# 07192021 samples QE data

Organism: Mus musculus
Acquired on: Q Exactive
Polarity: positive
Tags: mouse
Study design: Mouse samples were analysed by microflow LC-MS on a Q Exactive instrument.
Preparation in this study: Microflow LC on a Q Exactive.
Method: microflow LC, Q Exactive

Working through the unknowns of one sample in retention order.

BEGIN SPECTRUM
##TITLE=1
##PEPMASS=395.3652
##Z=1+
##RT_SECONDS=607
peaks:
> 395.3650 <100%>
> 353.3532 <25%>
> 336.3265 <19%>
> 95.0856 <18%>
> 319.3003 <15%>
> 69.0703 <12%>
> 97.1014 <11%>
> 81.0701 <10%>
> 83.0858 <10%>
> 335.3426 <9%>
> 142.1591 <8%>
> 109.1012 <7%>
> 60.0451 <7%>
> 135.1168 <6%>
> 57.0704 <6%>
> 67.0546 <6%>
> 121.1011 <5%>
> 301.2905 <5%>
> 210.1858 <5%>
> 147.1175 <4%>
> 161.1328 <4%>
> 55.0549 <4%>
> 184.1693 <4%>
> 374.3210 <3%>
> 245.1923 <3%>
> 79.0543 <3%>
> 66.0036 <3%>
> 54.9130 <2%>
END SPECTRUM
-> Tentative composition C24H47N2O2+. Estimated probability 0.78.
Fragment ions: 55.0549: C4H7+; 57.0704: C4H9+; 60.0451: C2H6NO+; 67.0546: C5H7+; 69.0703: C5H9+; 79.0543: C6H7+; 81.0701: C6H9+; 83.0858: C6H11+; 95.0856: C7H11+; 97.1014: C7H13+; 109.1012: C8H13+; 121.1011: C9H13+; 135.1168: C10H15+; 142.1591: C9H20N+; 147.1175: C11H15+; 161.1328: C12H17+; 184.1693: C11H22NO+; 210.1858: C13H24NO+; 319.3003: C22H39O+ loss of C2H8N2O; 335.3426: C22H43N2+ loss of C2H4O2; 336.3265: C22H42NO+ loss of C2H5NO; 353.3532: C22H45N2O+ loss of C2H2O; 395.3650: C24H47N2O2+ precursor

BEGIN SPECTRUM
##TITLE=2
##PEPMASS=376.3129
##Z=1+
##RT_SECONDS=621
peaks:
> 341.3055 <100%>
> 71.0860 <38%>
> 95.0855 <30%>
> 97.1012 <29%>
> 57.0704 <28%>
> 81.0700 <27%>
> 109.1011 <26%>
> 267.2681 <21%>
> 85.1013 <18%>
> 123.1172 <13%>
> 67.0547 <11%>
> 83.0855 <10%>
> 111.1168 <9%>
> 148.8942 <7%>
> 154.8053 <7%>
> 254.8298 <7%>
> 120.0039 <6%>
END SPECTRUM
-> Low-mass fragments fit 123.1172 C9H15+, 111.1168 C8H15+, 109.1011 C8H13+, 97.1012 C7H13+, 95.0855 C7H11+, 85.1013 C6H13+, 83.0855 C6H11+, 81.0700 C6H9+, 71.0860 C5H11+, 67.0547 C5H7+, 57.0704 C4H9+. No confident formula. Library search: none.

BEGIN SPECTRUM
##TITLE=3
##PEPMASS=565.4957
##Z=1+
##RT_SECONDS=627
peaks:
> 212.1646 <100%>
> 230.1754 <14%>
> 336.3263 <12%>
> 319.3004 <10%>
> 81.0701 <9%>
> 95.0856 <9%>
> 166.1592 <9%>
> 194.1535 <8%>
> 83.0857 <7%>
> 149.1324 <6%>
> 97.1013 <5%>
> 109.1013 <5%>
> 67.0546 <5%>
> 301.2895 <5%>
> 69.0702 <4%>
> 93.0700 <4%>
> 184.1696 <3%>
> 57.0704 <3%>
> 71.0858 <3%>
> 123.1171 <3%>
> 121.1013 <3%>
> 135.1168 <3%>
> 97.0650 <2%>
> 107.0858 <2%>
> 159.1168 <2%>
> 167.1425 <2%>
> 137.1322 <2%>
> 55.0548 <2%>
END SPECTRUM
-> Low-mass fragments fit 166.1592 C11H20N+, 149.1324 C11H17+, 97.1013 C7H13+, 95.0856 C7H11+, 83.0857 C6H11+, 81.0701 C6H9+. Ranked ion formulas (unconfirmed): C34H65N2O4+ (92% of fragment height). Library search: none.
